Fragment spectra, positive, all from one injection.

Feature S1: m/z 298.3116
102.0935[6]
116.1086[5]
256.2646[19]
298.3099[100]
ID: Likely formula C19H39NO ([M+H]+, ion C19H40NO+). This scan alone may not settle the call. Estimated probability 0.92. It comes off at 9.3 min.
Annotated peaks: m/z 256.2646 C16H34NO+; m/z 298.3099 precursor

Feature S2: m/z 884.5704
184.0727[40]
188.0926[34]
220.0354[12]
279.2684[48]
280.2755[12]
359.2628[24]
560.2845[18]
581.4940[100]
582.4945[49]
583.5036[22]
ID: Likely formula C47H82NO12P ([M+H]+, ion C47H83NO12P+). Estimated probability 0.77. It comes off at 10.3 min.
Ranked candidates for C47H82NO12P [M+H]+: CCC=CCC=CCC=CCC=CCC=CCCCC(=O)OC(COC=CCCCCCCCCCCCCCC)COP(=O)(O)OCCNCC1(O)OCC(O)C(O)C1O (in silico) (17%); other (83%)
Annotated peaks: m/z 184.0727 C5H15NO4P+; m/z 188.0926 C8H14NO4+; m/z 220.0354 C7H11NO5P+; m/z 279.2684 C19H35O+; m/z 560.2845 C23H47NO12P+

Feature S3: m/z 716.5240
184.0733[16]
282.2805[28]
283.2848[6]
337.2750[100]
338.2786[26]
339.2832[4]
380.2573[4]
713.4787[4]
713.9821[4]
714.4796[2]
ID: Tentatively CCCCCC=CCC=CCCCCCCCC(=O)OCC(O)COP(=O)(O)OCCNC(=O)CCCCCCCCCCCCCCC or a related isomer (C39H74NO8P, [M+H]+). Estimated probability 0.63. It comes off at 9.8 min.
Ranked candidates for C39H74NO8P [M+H]+: CCCCCC=CCC=CCCCCCCCC(=O)OCC(O)COP(=O)(O)OCCNC(=O)CCCCCCCCCCCCCCC (63%); CCCCCC=CCC=CCCCCCCCC(=O)OC(CO)COP(=O)(O)OC(CN)C(=O)CCCCCCCCCCCCCCC (5%); other (32%)
Annotated peaks: m/z 184.0733 C5H15NO4P+; m/z 282.2805 C18H36NO+; m/z 337.2750 C21H37O3+

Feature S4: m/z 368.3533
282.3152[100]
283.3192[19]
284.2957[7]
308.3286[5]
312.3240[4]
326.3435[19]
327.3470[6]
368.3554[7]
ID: Likely formula C23H45NO2 ([M+H]+, ion C23H46NO2+). Estimated probability 0.74. It comes off at 10.5 min.
Annotated peaks: m/z 282.3152 C19H40N+; m/z 284.2957 C18H38NO+; m/z 308.3286 C21H42N+; m/z 326.3435 C21H44NO+; m/z 368.3554 precursor

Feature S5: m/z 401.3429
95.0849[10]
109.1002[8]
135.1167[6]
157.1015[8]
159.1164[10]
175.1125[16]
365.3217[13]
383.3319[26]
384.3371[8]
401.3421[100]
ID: Likely formula C27H44O2 ([M+H]+, ion C27H45O2+). This scan alone may not settle the call. Estimated probability 0.89. It comes off at 9.4 min.
Ranked candidates for C27H44O2 [M+H]+: 7-Oxocholesterol, CC(C)CCCC(C)C1CCC2C3C(=O)C=C4CC(O)CCC4(C)C3CCC12C (48%); CC(C)CCCC(C)C1CCC2C3=C(C(=O)CC21C)C1(C)CCC(O)CC1CC3 (6%); CC(C)CCCC(C)C1CC(O)C2C3CC=C4CC(=O)CCC4(C)C3CCC12C (6%); alfacalcidol, C=C1C(=CC=C2CCCC3(C)C2CCC3C(C)CCCC(C)C)CC(O)CC1O (4%); CC(C)CCCC(C)C1CCC2C3C(=O)C=C4CCCC(O)C4(C)C3CCC12C (4%); other (32%)
Annotated peaks: m/z 95.0849 C7H11+; m/z 109.1002 C8H13+; m/z 135.1167 C10H15+; m/z 157.1015 C12H13+; m/z 159.1164 C12H15+; m/z 175.1125 C12H15O+; m/z 365.3217 C27H41+; m/z 383.3319 C27H43O+; m/z 401.3421 precursor

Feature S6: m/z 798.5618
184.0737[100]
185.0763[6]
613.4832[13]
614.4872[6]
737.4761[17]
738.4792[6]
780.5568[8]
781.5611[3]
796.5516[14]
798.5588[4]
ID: Likely the lipid PC 36:4;O (C44H80NO9P, [M+H]+). Estimated probability 0.80. It comes off at 9.3 min.
Annotated peaks: m/z 184.0737 C5H15NO4P+; m/z 780.5568 C44H79NO8P+

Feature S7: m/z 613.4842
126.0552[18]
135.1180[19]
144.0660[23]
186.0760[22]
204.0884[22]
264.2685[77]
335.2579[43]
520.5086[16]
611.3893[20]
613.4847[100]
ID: Ion formula C39H65O5+; adduct and structure open. This scan alone may not settle the call. Much of the strong signal is not assigned to this ion. It comes off at 9.6 min.

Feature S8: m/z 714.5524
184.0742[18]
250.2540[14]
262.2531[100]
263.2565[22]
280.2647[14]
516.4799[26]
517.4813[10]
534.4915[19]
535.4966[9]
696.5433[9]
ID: Tentatively the lipid HexCer 34:2;O3 (C40H75NO9, [M+H]+). Estimated probability 0.52. It comes off at 9.9 min.
Annotated peaks: m/z 184.0742 C12H10NO+; m/z 250.2540 C17H32N+; m/z 262.2531 C18H32N+; m/z 280.2647 C18H34NO+; m/z 516.4799 C34H62NO2+; m/z 534.4915 C34H64NO3+; m/z 696.5433 C40H74NO8+

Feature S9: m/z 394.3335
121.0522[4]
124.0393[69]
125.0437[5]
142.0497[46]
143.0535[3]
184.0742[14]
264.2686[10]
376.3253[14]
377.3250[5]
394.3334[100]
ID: Ion formula probably C24H44NO3+. Estimated probability 0.53. It comes off at 9.2 min.
Annotated peaks: m/z 124.0393 C6H6NO2+; m/z 142.0497 C6H8NO3+; m/z 264.2686 C18H34N+; m/z 394.3334 precursor

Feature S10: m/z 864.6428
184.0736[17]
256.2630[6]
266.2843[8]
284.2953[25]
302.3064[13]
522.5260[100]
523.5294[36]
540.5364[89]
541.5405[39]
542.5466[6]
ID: Tentatively the lipid Hex2Cer 34:0;O2 (C46H89NO13, [M+H]+). Estimated probability 0.63. It comes off at 10.3 min.
Annotated peaks: m/z 256.2630 C16H34NO+; m/z 266.2843 C18H36N+; m/z 284.2953 C18H38NO+; m/z 302.3064 C18H40NO2+; m/z 522.5260 C34H68NO2+; m/z 540.5364 C34H70NO3+

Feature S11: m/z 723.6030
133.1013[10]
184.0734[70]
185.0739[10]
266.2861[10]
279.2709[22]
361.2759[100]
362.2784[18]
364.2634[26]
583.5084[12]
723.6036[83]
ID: Low-mass fragments fit 133.1013 C10H13+. It comes off at 9.6 min.

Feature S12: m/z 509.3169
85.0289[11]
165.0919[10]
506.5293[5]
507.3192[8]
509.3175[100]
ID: Ion formula C30H47NaO3P+; adduct and structure open. This ion alone may not settle the call. It comes off at 10.0 min.

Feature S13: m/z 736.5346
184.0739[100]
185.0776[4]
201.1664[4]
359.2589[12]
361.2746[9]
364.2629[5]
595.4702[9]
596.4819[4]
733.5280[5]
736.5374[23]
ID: Ion formula probably C42H75NO7P+. This scan alone may not settle the call. Estimated probability 0.60. It comes off at 10.0 min.
Annotated peaks: m/z 184.0739 C5H15NO4P+; m/z 359.2589 C23H35O3+; m/z 361.2746 C23H37O3+

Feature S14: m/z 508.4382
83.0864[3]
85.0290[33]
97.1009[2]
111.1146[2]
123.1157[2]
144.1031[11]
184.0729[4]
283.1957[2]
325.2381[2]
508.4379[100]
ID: Ion formula C31H58NO4+; adduct and structure open. Estimated probability 0.99. It comes off at 8.9 min.
Annotated peaks: m/z 83.0864 C6H11+; m/z 85.0290 C4H5O2+; m/z 97.1009 C7H13+; m/z 123.1157 C9H15+; m/z 144.1031 C7H14NO2+; m/z 325.2381 C19H33O4+; m/z 508.4379 precursor

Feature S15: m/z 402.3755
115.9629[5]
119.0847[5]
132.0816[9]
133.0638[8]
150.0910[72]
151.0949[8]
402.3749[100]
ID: Likely formula C27H47NO ([M+H]+, ion C27H48NO+). Estimated probability 0.76. It comes off at 10.5 min.
Ranked candidates for C27H47NO [M+H]+: N-octadecyl-3-phenylpropanamide, CCCCCCCCCCCCCCCCCCNC(=O)CCc1ccccc1 (18%); CCCCCCCCCCCCCCCCCCNC(=O)c1ccc(CC)cc1 (in silico) (11%); other (71%)
Annotated peaks: m/z 119.0847 C9H11+; m/z 132.0816 C9H10N+; m/z 133.0638 C9H9O+; m/z 150.0910 C9H12NO+; m/z 402.3749 precursor

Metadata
Source given for the study: food metagenome
Acquired on: maXis
Sample: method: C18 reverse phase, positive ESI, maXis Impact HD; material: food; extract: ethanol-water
Data set: GFOP - Food - Plate1-26;28
Accession: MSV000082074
